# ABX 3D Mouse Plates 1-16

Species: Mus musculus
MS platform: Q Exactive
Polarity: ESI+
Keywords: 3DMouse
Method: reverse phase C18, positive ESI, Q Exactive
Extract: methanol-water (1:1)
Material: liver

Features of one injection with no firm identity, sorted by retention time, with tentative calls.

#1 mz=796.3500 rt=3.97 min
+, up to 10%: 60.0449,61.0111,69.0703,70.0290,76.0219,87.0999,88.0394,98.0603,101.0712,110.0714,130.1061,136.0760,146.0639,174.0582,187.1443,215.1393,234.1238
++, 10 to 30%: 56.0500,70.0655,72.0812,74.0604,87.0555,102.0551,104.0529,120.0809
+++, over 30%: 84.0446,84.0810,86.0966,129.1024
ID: Low-mass fragments fit 136.0760 C8H10NO+, 129.1024 C6H13N2O+, 120.0809 C8H10N+, 110.0714 C5H8N3+, 102.0551 C4H8NO2+, 101.0712 C4H9N2O+, 98.0603 C5H8NO+, 88.0394 C3H6NO2+, 87.0555 C3H7N2O+, 86.0966 C5H12N+, 84.0810 C5H10N+, 84.0446 C4H6NO+, 74.0604 C3H8NO+, 72.0812 C4H10N+, 70.0655 C4H8N+, 69.0703 C5H9+, 60.0449 C2H6NO+, 56.0500 C3H6N+. Commonly read as 120.0809 (phenylalanine immonium), 86.0966 (leucine or isoleucine immonium), 84.0810 (lysine or pipecolate immonium), though other structures fit.

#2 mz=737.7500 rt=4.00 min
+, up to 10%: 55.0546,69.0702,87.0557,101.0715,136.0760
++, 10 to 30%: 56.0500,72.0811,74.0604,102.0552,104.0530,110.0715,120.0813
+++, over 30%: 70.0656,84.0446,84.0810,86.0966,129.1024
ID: Ranked ion formulas (unconfirmed): C47H97N2O3+ (score 0.62, explains 87%). If right, neutral C47H96N2O3, [M+H]+. If C47H97N2O3+: peaks explained: 136.0760 C8H10NO+, 129.1024 C6H13N2O+, 120.0813 C8H10N+, 102.0552 C4H8NO2+, 101.0715 C4H9N2O+, 87.0557 C3H7N2O+, 86.0966 C5H12N+, 84.0810 C5H10N+, 84.0446 C4H6NO+, 74.0604 C3H8NO+, 72.0811 C4H10N+, 70.0656 C4H8N+, 69.0702 C5H9+, 56.0500 C3H6N+, 55.0546 C4H7+.

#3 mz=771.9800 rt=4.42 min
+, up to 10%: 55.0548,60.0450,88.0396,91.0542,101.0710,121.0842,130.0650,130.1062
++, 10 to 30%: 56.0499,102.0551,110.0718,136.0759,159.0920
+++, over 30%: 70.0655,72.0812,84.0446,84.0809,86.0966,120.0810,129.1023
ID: Low-mass fragments fit 159.0920 C10H11N2+, 136.0759 C8H10NO+, 129.1023 C6H13N2O+, 120.0810 C8H10N+, 102.0551 C4H8NO2+, 101.0710 C4H9N2O+, 91.0542 C7H7+, 86.0966 C5H12N+, 84.0809 C5H10N+, 84.0446 C4H6NO+, 72.0812 C4H10N+, 70.0655 C4H8N+, 56.0499 C3H6N+, 55.0548 C4H7+. Commonly read as 136.0759 (tyrosine immonium), 120.0810 (phenylalanine immonium), 86.0966 (leucine or isoleucine immonium), though other structures fit.

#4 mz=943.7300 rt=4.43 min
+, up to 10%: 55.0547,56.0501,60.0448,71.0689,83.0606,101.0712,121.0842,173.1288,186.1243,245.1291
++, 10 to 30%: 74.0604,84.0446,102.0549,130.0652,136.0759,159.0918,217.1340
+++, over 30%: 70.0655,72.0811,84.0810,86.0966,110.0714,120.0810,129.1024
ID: Low-mass fragments fit 159.0918 C10H11N2+, 136.0759 C8H10NO+, 130.0652 C9H8N+, 129.1024 C6H13N2O+, 120.0810 C8H10N+, 110.0714 C5H8N3+, 102.0549 C4H8NO2+, 101.0712 C4H9N2O+, 86.0966 C5H12N+, 84.0810 C5H10N+, 84.0446 C4H6NO+, 74.0604 C3H8NO+, 72.0811 C4H10N+, 70.0655 C4H8N+, 60.0448 C2H6NO+, 56.0501 C3H6N+, 55.0547 C4H7+. Commonly read as 159.0918 (tryptophan immonium), 120.0810 (phenylalanine immonium), 110.0714 (histidine immonium), though other structures fit.

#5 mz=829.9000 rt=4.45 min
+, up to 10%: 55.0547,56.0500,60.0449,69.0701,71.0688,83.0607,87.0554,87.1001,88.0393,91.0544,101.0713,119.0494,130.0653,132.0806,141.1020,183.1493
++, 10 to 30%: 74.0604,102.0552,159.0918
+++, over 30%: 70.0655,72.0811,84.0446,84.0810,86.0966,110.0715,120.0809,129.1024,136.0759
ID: Low-mass fragments fit 159.0918 C10H11N2+, 136.0759 C8H10NO+, 130.0653 C9H8N+, 129.1024 C6H13N2O+, 120.0809 C8H10N+, 110.0715 C5H8N3+, 102.0552 C4H8NO2+, 101.0713 C4H9N2O+, 87.0554 C3H7N2O+, 86.0966 C5H12N+, 84.0810 C5H10N+, 84.0446 C4H6NO+, 74.0604 C3H8NO+, 72.0811 C4H10N+, 70.0655 C4H8N+, 60.0449 C2H6NO+, 56.0500 C3H6N+, 55.0547 C4H7+. Commonly read as 159.0918 (tryptophan immonium), 136.0759 (tyrosine immonium), 120.0809 (phenylalanine immonium), though other structures fit.

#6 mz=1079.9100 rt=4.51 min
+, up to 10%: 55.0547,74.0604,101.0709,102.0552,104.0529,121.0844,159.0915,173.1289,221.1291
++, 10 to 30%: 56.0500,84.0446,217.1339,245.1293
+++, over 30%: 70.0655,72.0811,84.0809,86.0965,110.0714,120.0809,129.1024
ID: Low-mass fragments fit 159.0915 C10H11N2+, 129.1024 C6H13N2O+, 120.0809 C8H10N+, 110.0714 C5H8N3+, 102.0552 C4H8NO2+, 86.0965 C5H12N+, 84.0809 C5H10N+, 84.0446 C4H6NO+, 74.0604 C3H8NO+, 72.0811 C4H10N+, 70.0655 C4H8N+, 56.0500 C3H6N+, 55.0547 C4H7+. Commonly read as 120.0809 (phenylalanine immonium), 110.0714 (histidine immonium), 86.0965 (leucine or isoleucine immonium), though other structures fit.

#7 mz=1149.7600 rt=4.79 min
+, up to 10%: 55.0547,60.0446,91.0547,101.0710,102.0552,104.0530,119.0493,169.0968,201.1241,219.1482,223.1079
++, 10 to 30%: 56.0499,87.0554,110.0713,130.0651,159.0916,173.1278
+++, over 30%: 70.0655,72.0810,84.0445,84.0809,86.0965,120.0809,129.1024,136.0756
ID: Low-mass fragments fit 159.0916 C10H11N2+, 136.0756 C8H10NO+, 130.0651 C9H8N+, 129.1024 C6H13N2O+, 120.0809 C8H10N+, 110.0713 C5H8N3+, 102.0552 C4H8NO2+, 101.0710 C4H9N2O+, 91.0547 C7H7+, 87.0554 C3H7N2O+, 86.0965 C5H12N+, 84.0809 C5H10N+, 84.0445 C4H6NO+, 72.0810 C4H10N+, 70.0655 C4H8N+, 56.0499 C3H6N+, 55.0547 C4H7+. Commonly read as 159.0916 (tryptophan immonium), 136.0756 (tyrosine immonium), 120.0809 (phenylalanine immonium), though other structures fit.

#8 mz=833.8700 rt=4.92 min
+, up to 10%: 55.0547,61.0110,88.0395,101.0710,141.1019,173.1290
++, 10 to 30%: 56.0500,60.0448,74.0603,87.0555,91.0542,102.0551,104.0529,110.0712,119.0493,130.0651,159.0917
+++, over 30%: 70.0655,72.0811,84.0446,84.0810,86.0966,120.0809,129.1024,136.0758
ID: Low-mass fragments fit 173.1290 C8H17N2O2+, 159.0917 C10H11N2+, 136.0758 C8H10NO+, 130.0651 C9H8N+, 129.1024 C6H13N2O+, 120.0809 C8H10N+, 110.0712 C5H8N3+, 102.0551 C4H8NO2+, 101.0710 C4H9N2O+, 91.0542 C7H7+, 87.0555 C3H7N2O+, 86.0966 C5H12N+, 84.0810 C5H10N+, 84.0446 C4H6NO+, 74.0603 C3H8NO+, 72.0811 C4H10N+, 70.0655 C4H8N+, 60.0448 C2H6NO+, 56.0500 C3H6N+, 55.0547 C4H7+. Commonly read as 159.0917 (tryptophan immonium), 136.0758 (tyrosine immonium), 120.0809 (phenylalanine immonium), though other structures fit.

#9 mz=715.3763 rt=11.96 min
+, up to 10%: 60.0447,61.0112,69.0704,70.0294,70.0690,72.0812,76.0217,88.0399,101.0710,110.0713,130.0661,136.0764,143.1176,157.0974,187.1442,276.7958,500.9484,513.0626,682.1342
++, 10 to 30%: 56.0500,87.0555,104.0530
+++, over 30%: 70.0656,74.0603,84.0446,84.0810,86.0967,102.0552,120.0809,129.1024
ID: Low-mass fragments fit 136.0764 C8H10NO+, 129.1024 C6H13N2O+, 120.0809 C8H10N+, 110.0713 C5H8N3+, 102.0552 C4H8NO2+, 101.0710 C4H9N2O+, 88.0399 C3H6NO2+, 87.0555 C3H7N2O+, 86.0967 C5H12N+, 84.0810 C5H10N+, 84.0446 C4H6NO+, 74.0603 C3H8NO+, 72.0812 C4H10N+, 70.0656 C4H8N+, 69.0704 C5H9+, 60.0447 C2H6NO+, 56.0500 C3H6N+. Commonly read as 120.0809 (phenylalanine immonium), 86.0967 (leucine or isoleucine immonium), 84.0810 (lysine or pipecolate immonium), though other structures fit.
